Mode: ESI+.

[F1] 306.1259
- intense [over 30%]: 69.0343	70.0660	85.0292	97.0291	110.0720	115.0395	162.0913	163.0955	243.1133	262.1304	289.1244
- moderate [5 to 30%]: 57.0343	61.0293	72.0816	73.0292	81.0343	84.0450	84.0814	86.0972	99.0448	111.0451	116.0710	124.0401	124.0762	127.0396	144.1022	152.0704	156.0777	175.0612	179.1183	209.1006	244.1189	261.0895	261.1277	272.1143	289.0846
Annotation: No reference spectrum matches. No confident formula. Small ions: 156.0777 C6H10N3O2+, 124.0762 C7H10NO+, 124.0401 C6H6NO2+, 116.0710 C5H10NO2+, 110.0720 C5H8N3+, 99.0448 C5H7O2+, 97.0291 C5H5O2+, 86.0972 C5H12N+, 85.0292 C4H5O2+, 84.0814 C5H10N+, 84.0450 C4H6NO+, 81.0343 C5H5O+, 73.0292 C3H5O2+, 72.0816 C4H10N+, 70.0660 C4H8N+, 69.0343 C4H5O+. Possible markers: 110.0720 (histidine immonium), 86.0972 (leucine or isoleucine immonium), 84.0814 (lysine or pipecolate immonium). RT = 309 s

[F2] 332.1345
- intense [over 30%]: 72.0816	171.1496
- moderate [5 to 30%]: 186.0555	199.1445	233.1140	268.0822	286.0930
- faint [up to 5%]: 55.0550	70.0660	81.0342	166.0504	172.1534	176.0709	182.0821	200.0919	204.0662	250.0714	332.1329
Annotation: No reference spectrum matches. No confident formula. Precursor loses C2H6O to 286.0930. Small ions: 72.0816 C4H10N+. RT = 309 s

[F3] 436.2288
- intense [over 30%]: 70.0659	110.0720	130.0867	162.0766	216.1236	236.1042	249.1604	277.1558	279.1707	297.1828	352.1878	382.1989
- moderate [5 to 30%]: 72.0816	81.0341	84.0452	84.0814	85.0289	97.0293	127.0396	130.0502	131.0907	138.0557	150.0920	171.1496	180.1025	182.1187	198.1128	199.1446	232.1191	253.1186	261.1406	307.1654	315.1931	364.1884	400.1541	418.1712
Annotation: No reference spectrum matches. Tentative formulas, best first: C18H34N3O9+ 0.17. Precursor loses 3 H2O to 382.1989. Small ions: 171.1496 C9H19N2O+, 162.0766 C6H12NO4+, 150.0920 C9H12NO+, 138.0557 C7H8NO2+, 130.0867 C6H12NO2+, 130.0502 C5H8NO3+, 127.0396 C6H7O3+, 110.0720 C5H8N3+, 97.0293 C5H5O2+, 85.0289 C4H5O2+, 84.0814 C5H10N+, 84.0452 C4H6NO+, 81.0341 C5H5O+, 72.0816 C4H10N+, 70.0659 C4H8N+. Possible markers: 110.0720 (histidine immonium), 84.0814 (lysine or pipecolate immonium), 84.0452 (glutamate or glutamine fragment). RT = 310 s

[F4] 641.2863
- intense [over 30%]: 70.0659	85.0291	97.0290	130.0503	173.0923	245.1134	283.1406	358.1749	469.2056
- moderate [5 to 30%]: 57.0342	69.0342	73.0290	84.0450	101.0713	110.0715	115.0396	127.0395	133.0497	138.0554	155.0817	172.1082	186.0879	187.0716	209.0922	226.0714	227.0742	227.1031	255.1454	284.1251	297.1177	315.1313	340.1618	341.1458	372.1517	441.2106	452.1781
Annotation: Best ion formula, uncertain: C25H45N4O15+. RT = 310 s.
Peaks:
469.2056 C18H33N2O12+
452.1781 C18H30NO12+
441.2106 C17H33N2O11+
372.1517 C13H26NO11+
358.1749 C16H26N2O7+•
341.1458 C13H25O10+
340.1618 C13H26NO9+
315.1313 C12H19N4O6+
284.1251 C12H18N3O5+
245.1134 C10H17N2O5+
227.1031 C10H15N2O4+
227.0742 C17H9N+•
226.0714 C10H12NO5+
209.0922 C10H13N2O3+
187.0716 C7H11N2O4+
186.0879 C7H12N3O3+
173.0923 C7H13N2O3+
172.1082 C7H14N3O2+
155.0817 C7H11N2O2+
138.0554 C7H8NO2+
133.0497 C5H9O4+
130.0503 C5H8NO3+
127.0395 C6H7O3+
115.0396 C5H7O3+
110.0715 C5H8N3+
101.0713 C4H9N2O+
97.0290 C5H5O2+
85.0291 C4H5O2+
84.0450 C4H6NO+
73.0290 C3H5O2+
70.0659 C4H8N+
69.0342 C4H5O+
57.0342 C3H5O+

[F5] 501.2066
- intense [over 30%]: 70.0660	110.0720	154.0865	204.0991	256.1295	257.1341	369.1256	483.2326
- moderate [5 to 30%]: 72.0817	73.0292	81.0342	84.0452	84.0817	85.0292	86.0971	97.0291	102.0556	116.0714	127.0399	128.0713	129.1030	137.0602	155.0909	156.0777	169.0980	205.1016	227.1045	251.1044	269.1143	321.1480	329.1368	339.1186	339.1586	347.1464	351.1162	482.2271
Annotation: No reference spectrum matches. No confident formula. Small ions: 169.0980 C8H13N2O2+, 156.0777 C6H10N3O2+, 154.0865 C8H12NO2+, 129.1030 C6H13N2O+, 128.0713 C6H10NO2+, 127.0399 C6H7O3+, 116.0714 C5H10NO2+, 110.0720 C5H8N3+, 102.0556 C4H8NO2+, 97.0291 C5H5O2+, 86.0971 C5H12N+, 85.0292 C4H5O2+, 84.0817 C5H10N+, 84.0452 C4H6NO+, 81.0342 C5H5O+, 73.0292 C3H5O2+, 70.0660 C4H8N+. Possible markers: 110.0720 (histidine immonium), 84.0817 (lysine or pipecolate immonium), 84.0452 (glutamate or glutamine fragment). RT = 310 s

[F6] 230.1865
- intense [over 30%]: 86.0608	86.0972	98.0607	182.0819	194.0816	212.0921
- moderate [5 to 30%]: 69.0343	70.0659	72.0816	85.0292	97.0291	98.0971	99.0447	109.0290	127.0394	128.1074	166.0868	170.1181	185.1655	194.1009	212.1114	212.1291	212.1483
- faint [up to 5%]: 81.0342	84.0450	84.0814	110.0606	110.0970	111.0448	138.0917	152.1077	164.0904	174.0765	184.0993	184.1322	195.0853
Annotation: Best ion formula, uncertain: C11H24N3O2+. The call may need more than this one scan. RT = 310 s.
Peaks:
185.1655 C10H21N2O+ loss of CH3NO
170.1181 C9H16NO2+ loss of C2H8N2
128.1074 C7H14NO+
111.0448 C6H7O2+
110.0970 C7H12N+
110.0606 C6H8NO+
109.0290 C6H5O2+
99.0447 C5H7O2+
98.0971 C6H12N+
98.0607 C5H8NO+
97.0291 C5H5O2+
86.0972 C5H12N+
86.0608 C4H8NO+
85.0292 C4H5O2+
81.0342 C5H5O+
72.0816 C4H10N+
70.0659 C4H8N+
69.0343 C4H5O+

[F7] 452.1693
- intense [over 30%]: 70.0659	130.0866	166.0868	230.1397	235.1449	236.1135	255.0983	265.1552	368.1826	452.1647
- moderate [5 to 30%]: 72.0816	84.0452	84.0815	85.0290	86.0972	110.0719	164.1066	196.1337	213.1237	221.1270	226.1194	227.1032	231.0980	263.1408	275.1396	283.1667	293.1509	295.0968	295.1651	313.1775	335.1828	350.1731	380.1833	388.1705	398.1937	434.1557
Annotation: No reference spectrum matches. Tentative formulas, best first: C17H30N3O9S+ 0.74. If right, neutral C17H29N3O9S, [M+H]+. Assuming C17H30N3O9S+: fragment formulas: 368.1826 C17H26N3O6+, 350.1731 C17H24N3O5+, 335.1828 C14H27N2O7+, 313.1775 C15H25N2O5+, 295.0968 C10H19N2O6S+, 293.1509 C15H21N2O4+, 283.1667 C14H23N2O4+, 275.1396 C15H19N2O3+, 265.1552 C14H21N2O3+, 263.1408 C14H19N2O3+, 255.0983 C11H15N2O5+, 236.1135 C9H18NO6+, 235.1449 C13H19N2O2+, 231.0980 C9H15N2O5+, 230.1397 C11H20NO4+, 227.1032 C10H15N2O4+, 226.1194 C10H16N3O3+, 213.1237 C10H17N2O3+, 196.1337 C11H18NO2+, 166.0868 C9H12NO2+, 130.0866 C6H12NO2+, 110.0719 C5H8N3+, 86.0972 C5H12N+, 85.0290 C4H5O2+, 84.0815 C5H10N+, 84.0452 C4H6NO+, 72.0816 C4H10N+, 70.0659 C4H8N+. RT = 310 s

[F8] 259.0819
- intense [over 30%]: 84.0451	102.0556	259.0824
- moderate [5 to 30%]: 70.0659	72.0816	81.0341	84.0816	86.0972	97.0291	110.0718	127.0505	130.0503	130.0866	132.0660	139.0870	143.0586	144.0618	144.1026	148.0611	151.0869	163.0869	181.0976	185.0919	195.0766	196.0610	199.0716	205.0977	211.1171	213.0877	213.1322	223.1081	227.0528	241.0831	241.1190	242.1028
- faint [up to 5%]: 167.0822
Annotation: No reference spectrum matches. No confident formula. Precursor loses C6H10O5 to 97.0291. Small ions: 167.0822 C8H11N2O2+, 163.0869 C9H11N2O+, 151.0869 C8H11N2O+, 148.0611 C5H10NO4+, 139.0870 C7H11N2O+, 130.0503 C5H8NO3+, 127.0505 C5H7N2O2+, 110.0718 C5H8N3+, 102.0556 C4H8NO2+, 97.0291 C5H5O2+, 84.0816 C5H10N+, 84.0451 C4H6NO+, 81.0341 C5H5O+, 72.0816 C4H10N+, 70.0659 C4H8N+. Possible markers: 84.0451 (glutamate or glutamine fragment), 70.0659 (proline immonium). RT = 311 s

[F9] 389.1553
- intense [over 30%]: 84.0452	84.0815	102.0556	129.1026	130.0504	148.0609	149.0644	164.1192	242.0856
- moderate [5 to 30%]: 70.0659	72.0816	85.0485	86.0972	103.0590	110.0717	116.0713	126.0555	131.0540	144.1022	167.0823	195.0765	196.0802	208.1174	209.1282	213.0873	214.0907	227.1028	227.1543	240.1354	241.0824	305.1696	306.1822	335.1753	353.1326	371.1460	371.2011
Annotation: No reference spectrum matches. No confident formula. Precursor loses H2O to 371.1460, C6H10O5 to 227.1028. Small ions: 167.0823 C8H11N2O2+, 164.1192 C9H14N3+, 148.0609 C5H10NO4+, 144.1022 C7H14NO2+, 130.0504 C5H8NO3+, 129.1026 C6H13N2O+, 126.0555 C6H8NO2+, 116.0713 C5H10NO2+, 110.0717 C5H8N3+, 102.0556 C4H8NO2+, 86.0972 C5H12N+, 84.0815 C5H10N+, 84.0452 C4H6NO+, 72.0816 C4H10N+, 70.0659 C4H8N+. Possible markers: 86.0972 (leucine or isoleucine immonium), 84.0815 (lysine or pipecolate immonium), 84.0452 (glutamate or glutamine fragment). RT = 311 s

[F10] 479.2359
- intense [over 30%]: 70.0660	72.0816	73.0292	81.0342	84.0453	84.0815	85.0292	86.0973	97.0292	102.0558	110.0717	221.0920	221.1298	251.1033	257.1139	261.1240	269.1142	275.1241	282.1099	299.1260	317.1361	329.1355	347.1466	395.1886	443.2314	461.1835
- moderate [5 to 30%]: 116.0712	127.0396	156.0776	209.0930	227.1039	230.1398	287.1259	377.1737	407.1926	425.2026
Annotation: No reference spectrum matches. No confident formula. Small ions: 156.0776 C6H10N3O2+, 127.0396 C6H7O3+, 116.0712 C5H10NO2+, 110.0717 C5H8N3+, 102.0558 C4H8NO2+, 97.0292 C5H5O2+, 86.0973 C5H12N+, 85.0292 C4H5O2+, 84.0815 C5H10N+, 84.0453 C4H6NO+, 81.0342 C5H5O+, 73.0292 C3H5O2+, 72.0816 C4H10N+. Possible markers: 110.0717 (histidine immonium), 86.0973 (leucine or isoleucine immonium), 84.0815 (lysine or pipecolate immonium). RT = 311 s

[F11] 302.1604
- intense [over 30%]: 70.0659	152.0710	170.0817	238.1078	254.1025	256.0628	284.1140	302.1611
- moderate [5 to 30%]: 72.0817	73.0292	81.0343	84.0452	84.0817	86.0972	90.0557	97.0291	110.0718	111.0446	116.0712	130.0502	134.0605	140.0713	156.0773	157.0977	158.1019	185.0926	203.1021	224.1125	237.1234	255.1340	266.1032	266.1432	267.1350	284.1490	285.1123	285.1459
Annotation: Best ion formula, uncertain: C14H24NO6+. A better scan would help confirm this. RT = 311 s.
Peaks:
302.1611 C14H24NO6+ precursor
254.1025 C12H16NO5+ loss of C2H8O
238.1078 C12H16NO4+ loss of C2H8O2
170.0817 C8H12NO3+
152.0710 C8H10NO2+
140.0713 C7H10NO2+
134.0605 C8H8NO+
130.0502 C5H8NO3+
116.0712 C5H10NO2+
111.0446 C6H7O2+
97.0291 C5H5O2+
90.0557 C3H8NO2+
86.0972 C5H12N+
84.0817 C5H10N+
84.0452 C4H6NO+
81.0343 C5H5O+
73.0292 C3H5O2+
72.0817 C4H10N+
70.0659 C4H8N+

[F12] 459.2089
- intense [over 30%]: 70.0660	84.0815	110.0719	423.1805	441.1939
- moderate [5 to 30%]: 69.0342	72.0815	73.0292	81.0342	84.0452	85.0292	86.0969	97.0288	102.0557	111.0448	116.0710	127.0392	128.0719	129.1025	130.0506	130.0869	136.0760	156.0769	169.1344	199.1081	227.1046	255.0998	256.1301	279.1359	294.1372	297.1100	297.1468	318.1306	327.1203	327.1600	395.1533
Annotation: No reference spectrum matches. No confident formula. Precursor loses C8H13NO5 to 256.1301. Small ions: 169.1344 C9H17N2O+, 136.0760 C8H10NO+, 130.0869 C6H12NO2+, 130.0506 C5H8NO3+, 129.1025 C6H13N2O+, 127.0392 C6H7O3+, 116.0710 C5H10NO2+, 111.0448 C6H7O2+, 110.0719 C5H8N3+, 102.0557 C4H8NO2+, 97.0288 C5H5O2+, 86.0969 C5H12N+, 85.0292 C4H5O2+, 84.0815 C5H10N+, 84.0452 C4H6NO+, 81.0342 C5H5O+, 73.0292 C3H5O2+, 72.0815 C4H10N+, 70.0660 C4H8N+, 69.0342 C4H5O+. Possible markers: 136.0760 (tyrosine immonium), 110.0719 (histidine immonium), 86.0969 (leucine or isoleucine immonium). RT = 311 s

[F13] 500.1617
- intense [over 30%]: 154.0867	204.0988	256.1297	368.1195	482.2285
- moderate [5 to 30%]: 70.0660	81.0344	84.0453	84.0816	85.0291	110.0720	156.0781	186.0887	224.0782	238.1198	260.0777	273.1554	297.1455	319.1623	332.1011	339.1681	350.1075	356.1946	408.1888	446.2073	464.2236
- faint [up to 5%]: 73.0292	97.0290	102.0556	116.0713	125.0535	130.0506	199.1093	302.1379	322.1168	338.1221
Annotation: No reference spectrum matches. No confident formula. Small ions: 154.0867 C8H12NO2+, 110.0720 C5H8N3+, 85.0291 C4H5O2+, 84.0816 C5H10N+, 84.0453 C4H6NO+, 81.0344 C5H5O+, 70.0660 C4H8N+. Possible markers: 70.0660 (proline immonium). RT = 311 s

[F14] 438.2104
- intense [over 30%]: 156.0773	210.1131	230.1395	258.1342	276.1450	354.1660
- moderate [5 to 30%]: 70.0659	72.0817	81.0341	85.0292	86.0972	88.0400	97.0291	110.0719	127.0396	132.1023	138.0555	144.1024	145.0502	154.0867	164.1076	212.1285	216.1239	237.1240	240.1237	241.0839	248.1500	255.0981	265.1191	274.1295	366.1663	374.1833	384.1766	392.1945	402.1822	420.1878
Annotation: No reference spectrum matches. No confident formula. Small ions: 164.1076 C10H14NO+, 156.0773 C6H10N3O2+, 154.0867 C8H12NO2+, 145.0502 C6H9O4+, 144.1024 C7H14NO2+, 138.0555 C7H8NO2+, 132.1023 C6H14NO2+, 127.0396 C6H7O3+, 110.0719 C5H8N3+, 97.0291 C5H5O2+, 88.0400 C3H6NO2+, 86.0972 C5H12N+, 85.0292 C4H5O2+, 81.0341 C5H5O+, 72.0817 C4H10N+, 70.0659 C4H8N+. Possible markers: 110.0719 (histidine immonium), 86.0972 (leucine or isoleucine immonium). RT = 312 s

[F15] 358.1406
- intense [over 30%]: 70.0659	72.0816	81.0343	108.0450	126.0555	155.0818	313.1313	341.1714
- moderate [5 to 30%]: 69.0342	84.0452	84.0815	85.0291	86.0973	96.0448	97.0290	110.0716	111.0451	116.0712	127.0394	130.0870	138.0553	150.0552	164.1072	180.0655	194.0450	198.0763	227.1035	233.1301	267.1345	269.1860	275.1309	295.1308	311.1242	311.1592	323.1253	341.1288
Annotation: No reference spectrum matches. No confident formula. Small ions: 155.0818 C7H11N2O2+, 150.0552 C8H8NO2+, 138.0553 C7H8NO2+, 130.0870 C6H12NO2+, 127.0394 C6H7O3+, 126.0555 C6H8NO2+, 116.0712 C5H10NO2+, 111.0451 C6H7O2+, 110.0716 C5H8N3+, 108.0450 C6H6NO+, 97.0290 C5H5O2+, 96.0448 C5H6NO+, 86.0973 C5H12N+, 85.0291 C4H5O2+, 84.0815 C5H10N+, 84.0452 C4H6NO+, 81.0343 C5H5O+, 72.0816 C4H10N+, 70.0659 C4H8N+, 69.0342 C4H5O+. Possible markers: 110.0716 (histidine immonium), 86.0973 (leucine or isoleucine immonium), 84.0815 (lysine or pipecolate immonium). RT = 312 s

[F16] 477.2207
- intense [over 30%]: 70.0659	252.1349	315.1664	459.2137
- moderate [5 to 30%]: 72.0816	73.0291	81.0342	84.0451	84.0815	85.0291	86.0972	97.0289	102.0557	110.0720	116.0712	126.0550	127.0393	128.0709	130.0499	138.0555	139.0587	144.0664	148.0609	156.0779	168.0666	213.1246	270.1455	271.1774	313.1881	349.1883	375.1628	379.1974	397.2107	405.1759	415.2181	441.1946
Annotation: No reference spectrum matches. Tentative formulas, best first: C22H34N2NaO8+ 0.85. If right, neutral C22H34N2O8, [M+Na]+. Assuming C22H34N2NaO8+: assigned ions: 459.2137 C22H32N2NaO7+, 397.2107 C21H30N2NaO4+, 349.1883 C16H29O8+, 313.1881 C13H29O8+, 213.1246 C10H17N2O3+, 168.0666 C8H10NO3+, 148.0609 C5H10NO4+, 144.0664 C6H10NO3+, 138.0555 C7H8NO2+, 130.0499 C5H8NO3+, 128.0709 C6H10NO2+, 127.0393 C6H7O3+, 126.0550 C6H8NO2+, 116.0712 C5H10NO2+, 102.0557 C4H8NO2+, 97.0289 C5H5O2+, 86.0972 C5H12N+, 85.0291 C4H5O2+, 84.0815 C5H10N+, 84.0451 C4H6NO+, 81.0342 C5H5O+, 73.0291 C3H5O2+, 72.0816 C4H10N+, 70.0659 C4H8N+. RT = 312 s

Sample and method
Source given for the study: cereal vinegar sediment (food)
MS platform: Q Exactive HF-X
This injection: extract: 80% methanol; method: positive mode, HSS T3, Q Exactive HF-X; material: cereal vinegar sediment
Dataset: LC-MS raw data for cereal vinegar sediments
